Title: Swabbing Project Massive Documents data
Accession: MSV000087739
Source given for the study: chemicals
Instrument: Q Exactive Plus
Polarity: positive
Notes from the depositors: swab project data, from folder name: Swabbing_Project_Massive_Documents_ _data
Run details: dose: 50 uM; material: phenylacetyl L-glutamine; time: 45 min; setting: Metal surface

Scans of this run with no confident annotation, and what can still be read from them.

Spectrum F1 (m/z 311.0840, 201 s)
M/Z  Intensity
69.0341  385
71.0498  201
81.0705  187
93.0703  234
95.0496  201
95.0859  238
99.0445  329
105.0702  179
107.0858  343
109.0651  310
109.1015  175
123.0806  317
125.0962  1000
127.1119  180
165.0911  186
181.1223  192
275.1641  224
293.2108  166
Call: Tentative formulas, best first: C18H16O3P+ (score 0.40, explains 83%); C19H16ClO2+ (score 0.38, explains 83%). Low-mass fragments fit 109.1015 C8H13+, 107.0858 C8H11+, 105.0702 C8H9+, 95.0859 C7H11+, 93.0703 C7H9+, 81.0705 C6H9+, 71.0498 C4H7O+, 69.0341 C4H5O+.

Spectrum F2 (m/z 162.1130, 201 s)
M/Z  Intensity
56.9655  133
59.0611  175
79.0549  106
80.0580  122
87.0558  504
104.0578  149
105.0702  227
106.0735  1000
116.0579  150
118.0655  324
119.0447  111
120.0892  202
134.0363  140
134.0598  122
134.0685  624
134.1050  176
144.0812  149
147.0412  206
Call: Composition C7H16NO3+; not identified further. A better scan would help confirm this. Some main peaks are unassigned, so the spectrum may be mixed.

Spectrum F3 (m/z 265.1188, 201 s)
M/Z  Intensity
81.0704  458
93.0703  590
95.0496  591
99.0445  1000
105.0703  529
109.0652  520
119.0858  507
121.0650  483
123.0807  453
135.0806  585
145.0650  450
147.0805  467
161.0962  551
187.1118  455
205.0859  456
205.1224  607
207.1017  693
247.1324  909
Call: Likely Phenylacetylglutamine, NC(=O)CCC(NC(=O)Cc1ccccc1)C(=O)O (C13H16N2O4, [M+H]+). Class: Carboxylic acids and derivatives. A better scan would help confirm this.
Fragment ions: 207.1017 C12H15O3+; 205.0859 C12H13O3+; 161.0962 C11H13O+; 147.0805 C10H11O+; 145.0650 C10H9O+; 135.0806 C9H11O+; 123.0807 C8H11O+; 121.0650 C8H9O+; 119.0858 C9H11+; 109.0652 C7H9O+; 105.0703 C8H9+; 99.0445 C5H7O2+; 95.0496 C6H7O+; 93.0703 C7H9+; 81.0704 C6H9+
Structure candidates for C13H16N2O4 [M+H]+, most likely first: Phenylacetylglutamine, NC(=O)CCC(NC(=O)Cc1ccccc1)C(=O)O: 0.75; something else: 0.25

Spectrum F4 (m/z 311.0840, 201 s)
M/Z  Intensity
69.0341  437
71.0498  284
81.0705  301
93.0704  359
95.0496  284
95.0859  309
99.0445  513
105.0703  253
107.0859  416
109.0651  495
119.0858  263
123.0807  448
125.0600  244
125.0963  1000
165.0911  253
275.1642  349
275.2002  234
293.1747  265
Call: Tentative formulas, best first: C19H16ClO2+ (score 0.37, explains 86%); C18H16O3P+ (score 0.33, explains 86%). Low-mass fragments fit 119.0858 C9H11+, 107.0859 C8H11+, 105.0703 C8H9+, 95.0859 C7H11+, 93.0704 C7H9+, 81.0705 C6H9+, 71.0498 C4H7O+, 69.0341 C4H5O+.

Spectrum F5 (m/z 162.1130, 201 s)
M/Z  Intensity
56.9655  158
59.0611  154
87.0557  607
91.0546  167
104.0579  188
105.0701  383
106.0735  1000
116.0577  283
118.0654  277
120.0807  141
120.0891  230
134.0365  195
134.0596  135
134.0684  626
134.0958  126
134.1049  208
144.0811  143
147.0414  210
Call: Composition C7H16NO3+; not identified further. A better scan would help confirm this. Some main peaks are unassigned, so the spectrum may be mixed.

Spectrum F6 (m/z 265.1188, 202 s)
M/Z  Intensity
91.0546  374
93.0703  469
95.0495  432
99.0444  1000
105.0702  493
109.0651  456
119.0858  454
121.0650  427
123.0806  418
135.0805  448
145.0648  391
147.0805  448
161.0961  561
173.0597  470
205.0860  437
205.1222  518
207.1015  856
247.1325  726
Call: Likely Phenylacetylglutamine, NC(=O)CCC(NC(=O)Cc1ccccc1)C(=O)O (C13H16N2O4, [M+H]+). Class: Carboxylic acids and derivatives. A better scan would help confirm this.
Fragment ions: 207.1015 C12H15O3+; 205.0860 C12H13O3+; 173.0597 C11H9O2+; 161.0961 C11H13O+; 147.0805 C10H11O+; 145.0648 C10H9O+; 135.0805 C9H11O+; 123.0806 C8H11O+; 121.0650 C8H9O+; 119.0858 C9H11+; 109.0651 C7H9O+; 105.0702 C8H9+; 99.0444 C5H7O2+; 95.0495 C6H7O+; 93.0703 C7H9+; 91.0546 C7H7+ benzyl/tropylium
Structure candidates for C13H16N2O4 [M+H]+, most likely first: Phenylacetylglutamine, NC(=O)CCC(NC(=O)Cc1ccccc1)C(=O)O: 0.75; something else: 0.25

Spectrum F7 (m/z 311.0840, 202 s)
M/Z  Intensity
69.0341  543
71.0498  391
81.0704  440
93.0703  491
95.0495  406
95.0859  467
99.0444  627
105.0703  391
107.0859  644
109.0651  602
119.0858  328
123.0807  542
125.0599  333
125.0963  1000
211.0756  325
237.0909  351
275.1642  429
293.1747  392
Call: Tentative formulas, best first: C18H16O3P+ (score 0.39, explains 90%); C19H16ClO2+ (score 0.38, explains 90%). Low-mass fragments fit 119.0858 C9H11+, 107.0859 C8H11+, 105.0703 C8H9+, 95.0859 C7H11+, 93.0703 C7H9+, 81.0704 C6H9+, 71.0498 C4H7O+, 69.0341 C4H5O+.

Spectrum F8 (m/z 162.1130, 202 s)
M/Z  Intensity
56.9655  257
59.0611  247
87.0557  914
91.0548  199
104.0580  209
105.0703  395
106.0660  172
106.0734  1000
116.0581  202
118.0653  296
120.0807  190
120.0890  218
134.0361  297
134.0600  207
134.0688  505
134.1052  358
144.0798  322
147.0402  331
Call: Composition C7H16NO3+; not identified further. Some main peaks are unassigned, so the spectrum may be mixed.

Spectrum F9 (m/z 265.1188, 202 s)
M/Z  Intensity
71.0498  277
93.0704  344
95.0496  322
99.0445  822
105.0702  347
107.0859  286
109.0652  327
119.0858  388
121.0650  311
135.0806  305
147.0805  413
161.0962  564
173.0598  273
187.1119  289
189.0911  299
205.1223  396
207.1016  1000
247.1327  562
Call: Likely Phenylacetylglutamine, NC(=O)CCC(NC(=O)Cc1ccccc1)C(=O)O (C13H16N2O4, [M+H]+). Class: Carboxylic acids and derivatives. A better scan would help confirm this.
Fragment ions: 207.1016 C12H15O3+; 189.0911 C12H13O2+; 173.0598 C11H9O2+; 161.0962 C11H13O+; 147.0805 C10H11O+; 135.0806 C9H11O+; 121.0650 C8H9O+; 119.0858 C9H11+; 109.0652 C7H9O+; 107.0859 C8H11+; 105.0702 C8H9+; 99.0445 C5H7O2+; 95.0496 C6H7O+; 93.0704 C7H9+; 71.0498 C4H7O+
Structure candidates for C13H16N2O4 [M+H]+, most likely first: Phenylacetylglutamine, NC(=O)CCC(NC(=O)Cc1ccccc1)C(=O)O: 0.74; 2-amino-5-oxo-5-[(2-phenylacetyl)amino]pentanoic acid, NC(CCC(=O)NC(=O)Cc1ccccc1)C(=O)O: 0.03; something else: 0.23

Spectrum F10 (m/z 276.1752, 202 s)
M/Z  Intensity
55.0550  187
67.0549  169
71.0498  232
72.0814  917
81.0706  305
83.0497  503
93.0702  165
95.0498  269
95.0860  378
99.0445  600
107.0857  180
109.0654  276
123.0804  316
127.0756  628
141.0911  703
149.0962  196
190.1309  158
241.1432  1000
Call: Ion formula probably C20H22N+. The call may need more than this one scan. Some main peaks are unassigned, so the spectrum may be mixed.

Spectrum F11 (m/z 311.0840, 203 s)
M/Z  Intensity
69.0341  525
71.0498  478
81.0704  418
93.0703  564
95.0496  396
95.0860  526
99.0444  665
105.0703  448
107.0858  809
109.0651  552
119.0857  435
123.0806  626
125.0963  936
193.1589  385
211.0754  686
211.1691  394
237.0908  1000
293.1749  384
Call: Tentative formulas, best first: C18H16O3P+ (score 0.41, explains 87%); C19H16ClO2+ (score 0.40, explains 87%). Low-mass fragments fit 119.0857 C9H11+, 107.0858 C8H11+, 105.0703 C8H9+, 95.0860 C7H11+, 93.0703 C7H9+, 81.0704 C6H9+, 71.0498 C4H7O+, 69.0341 C4H5O+.

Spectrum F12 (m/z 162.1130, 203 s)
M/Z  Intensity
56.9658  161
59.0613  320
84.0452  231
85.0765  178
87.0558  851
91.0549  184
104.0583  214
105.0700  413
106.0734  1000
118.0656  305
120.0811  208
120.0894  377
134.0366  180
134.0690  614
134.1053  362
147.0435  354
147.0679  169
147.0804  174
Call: Composition C7H16NO3+; not identified further. A better scan would help confirm this. Some main peaks are unassigned, so the spectrum may be mixed.

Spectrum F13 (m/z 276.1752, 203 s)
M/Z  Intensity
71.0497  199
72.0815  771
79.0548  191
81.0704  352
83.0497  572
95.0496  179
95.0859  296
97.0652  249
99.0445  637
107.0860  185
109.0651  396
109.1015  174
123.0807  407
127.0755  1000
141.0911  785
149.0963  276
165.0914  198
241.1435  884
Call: Ion formula probably C20H22N+. The call may need more than this one scan. Some main peaks are unassigned, so the spectrum may be mixed.

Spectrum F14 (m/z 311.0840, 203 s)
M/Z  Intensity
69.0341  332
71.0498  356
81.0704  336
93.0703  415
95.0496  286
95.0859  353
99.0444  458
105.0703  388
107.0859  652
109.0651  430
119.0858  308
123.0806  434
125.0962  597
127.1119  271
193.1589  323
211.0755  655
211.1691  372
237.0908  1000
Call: Tentative formulas, best first: C18H16O3P+ (score 0.48, explains 91%); C19H16ClO2+ (score 0.42, explains 91%). Low-mass fragments fit 119.0858 C9H11+, 107.0859 C8H11+, 105.0703 C8H9+, 95.0859 C7H11+, 93.0703 C7H9+, 81.0704 C6H9+, 71.0498 C4H7O+, 69.0341 C4H5O+.

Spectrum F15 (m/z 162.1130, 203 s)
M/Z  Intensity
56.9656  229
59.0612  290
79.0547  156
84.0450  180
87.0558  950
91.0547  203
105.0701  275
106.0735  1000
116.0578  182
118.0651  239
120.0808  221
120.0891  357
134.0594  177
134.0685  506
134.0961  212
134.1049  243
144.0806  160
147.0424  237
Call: Ion formula probably C7H16NO3+. Some main peaks are unassigned, so the spectrum may be mixed.

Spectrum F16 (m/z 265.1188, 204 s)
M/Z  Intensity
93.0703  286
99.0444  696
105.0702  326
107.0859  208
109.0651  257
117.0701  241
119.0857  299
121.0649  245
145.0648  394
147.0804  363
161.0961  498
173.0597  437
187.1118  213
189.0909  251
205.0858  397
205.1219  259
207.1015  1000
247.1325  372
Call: Likely Phenylacetylglutamine, NC(=O)CCC(NC(=O)Cc1ccccc1)C(=O)O (C13H16N2O4, [M+H]+). A better scan would help confirm this.
Fragment ions: 207.1015 C12H15O3+; 205.0858 C12H13O3+; 189.0909 C12H13O2+; 173.0597 C11H9O2+; 161.0961 C11H13O+; 147.0804 C10H11O+; 145.0648 C10H9O+; 121.0649 C8H9O+; 119.0857 C9H11+; 117.0701 C9H9+; 109.0651 C7H9O+; 107.0859 C8H11+; 105.0702 C8H9+; 99.0444 C5H7O2+; 93.0703 C7H9+
Structure candidates for C13H16N2O4 [M+H]+, most likely first: Phenylacetylglutamine, NC(=O)CCC(NC(=O)Cc1ccccc1)C(=O)O: 0.75; something else: 0.25

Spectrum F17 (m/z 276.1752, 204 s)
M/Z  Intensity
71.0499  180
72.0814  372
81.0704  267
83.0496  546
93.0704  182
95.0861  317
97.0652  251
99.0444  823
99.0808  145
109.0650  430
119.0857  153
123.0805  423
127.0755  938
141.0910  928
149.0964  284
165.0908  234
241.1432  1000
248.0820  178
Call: Ion formula probably C20H22N+. The call may need more than this one scan. Some main peaks are unassigned, so the spectrum may be mixed.

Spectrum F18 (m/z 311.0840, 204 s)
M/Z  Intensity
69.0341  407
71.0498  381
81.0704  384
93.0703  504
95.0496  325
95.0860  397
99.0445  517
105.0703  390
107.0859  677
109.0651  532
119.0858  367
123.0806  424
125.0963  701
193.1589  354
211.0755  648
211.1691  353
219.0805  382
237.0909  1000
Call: Tentative formulas, best first: C18H16O3P+ (score 0.41, explains 87%); C19H16ClO2+ (score 0.40, explains 87%). Low-mass fragments fit 119.0858 C9H11+, 107.0859 C8H11+, 105.0703 C8H9+, 95.0860 C7H11+, 93.0703 C7H9+, 81.0704 C6H9+, 71.0498 C4H7O+, 69.0341 C4H5O+.

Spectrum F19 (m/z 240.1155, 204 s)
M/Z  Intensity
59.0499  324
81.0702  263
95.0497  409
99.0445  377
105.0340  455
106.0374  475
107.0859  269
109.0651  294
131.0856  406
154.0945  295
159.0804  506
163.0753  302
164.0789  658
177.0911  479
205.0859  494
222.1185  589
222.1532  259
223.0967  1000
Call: Low-mass fragments fit 131.0856 C10H11+, 107.0859 C8H11+, 95.0497 C6H7O+, 81.0702 C6H9+, 59.0499 C3H7O+.

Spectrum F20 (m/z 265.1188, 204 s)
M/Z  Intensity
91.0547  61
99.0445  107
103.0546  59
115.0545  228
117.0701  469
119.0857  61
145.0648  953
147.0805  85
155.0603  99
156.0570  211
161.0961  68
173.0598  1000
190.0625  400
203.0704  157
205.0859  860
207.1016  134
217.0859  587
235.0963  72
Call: Likely formula C13H16N2O4 ([M+H]+, ion C13H17N2O4+).
Fragment ions: 207.1016 C12H15O3+; 205.0859 C12H13O3+; 203.0704 C12H11O3+; 190.0625 C11H10O3+•; 173.0598 C11H9O2+; 161.0961 C11H13O+; 156.0570 C11H8O+•; 155.0603 C10H7N2+; 147.0805 C10H11O+; 145.0648 C10H9O+; 119.0857 C9H11+; 117.0701 C9H9+; 115.0545 C9H7+; 103.0546 C8H7+; 99.0445 C5H7O2+; 91.0547 C7H7+

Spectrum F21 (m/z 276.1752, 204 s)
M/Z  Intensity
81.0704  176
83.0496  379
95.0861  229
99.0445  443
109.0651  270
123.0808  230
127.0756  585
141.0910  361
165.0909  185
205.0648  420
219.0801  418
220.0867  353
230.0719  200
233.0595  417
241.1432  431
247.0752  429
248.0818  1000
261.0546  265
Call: Low-mass fragments fit 95.0861 C7H11+, 81.0704 C6H9+.

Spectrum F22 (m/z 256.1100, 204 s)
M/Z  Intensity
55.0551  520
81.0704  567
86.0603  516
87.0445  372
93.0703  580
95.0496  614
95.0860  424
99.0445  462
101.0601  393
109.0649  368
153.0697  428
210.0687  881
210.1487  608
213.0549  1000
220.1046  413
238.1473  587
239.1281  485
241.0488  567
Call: Likely formula C13H18ClNO2 ([M+H]+, ion C13H19ClNO2+). A better scan would help confirm this.
Fragment ions: 213.0549 C10H12ClNO2+•; 210.0687 C11H13ClNO+; 109.0649 C7H9O+; 101.0601 C5H9O2+; 99.0445 C5H7O2+; 95.0860 C7H11+; 95.0496 C6H7O+; 93.0703 C7H9+; 87.0445 C4H7O2+; 86.0603 C4H8NO+; 81.0704 C6H9+; 55.0551 C4H7+
Structure candidates for C13H18ClNO2 [M+H]+, most likely first: hydroxybupropion, CC(NC(C)(C)CO)C(=O)c1cccc(Cl)c1: 0.10; Radafaxine, CC1NC(C)(C)COC1(O)c1cccc(Cl)c1: 0.09; something else: 0.81

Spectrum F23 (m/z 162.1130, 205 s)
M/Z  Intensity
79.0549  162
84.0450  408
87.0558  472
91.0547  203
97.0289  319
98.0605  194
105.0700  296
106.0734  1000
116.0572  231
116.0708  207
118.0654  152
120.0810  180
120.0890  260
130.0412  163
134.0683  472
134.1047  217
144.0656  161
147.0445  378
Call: Ion formula probably C7H16NO3+. Some main peaks are unassigned, so the spectrum may be mixed.

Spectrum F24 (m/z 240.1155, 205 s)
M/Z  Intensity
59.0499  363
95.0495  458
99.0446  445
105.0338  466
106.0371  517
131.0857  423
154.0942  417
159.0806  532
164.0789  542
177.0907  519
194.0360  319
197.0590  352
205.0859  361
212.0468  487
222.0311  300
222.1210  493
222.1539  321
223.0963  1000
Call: Low-mass fragments fit 131.0857 C10H11+, 59.0499 C3H7O+.

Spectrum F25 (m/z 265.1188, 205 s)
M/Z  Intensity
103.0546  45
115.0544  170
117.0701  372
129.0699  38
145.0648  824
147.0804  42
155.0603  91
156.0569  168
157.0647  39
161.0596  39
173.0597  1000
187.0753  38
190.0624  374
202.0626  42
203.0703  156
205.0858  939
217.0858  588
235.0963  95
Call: Likely formula C13H16N2O4 ([M+H]+, ion C13H17N2O4+).
Fragment ions: 205.0858 C12H13O3+; 203.0703 C12H11O3+; 190.0624 C11H10O3+•; 173.0597 C11H9O2+; 156.0569 C11H8O+•; 155.0603 C10H7N2+; 147.0804 C10H11O+; 145.0648 C10H9O+; 117.0701 C9H9+; 115.0544 C9H7+; 103.0546 C8H7+
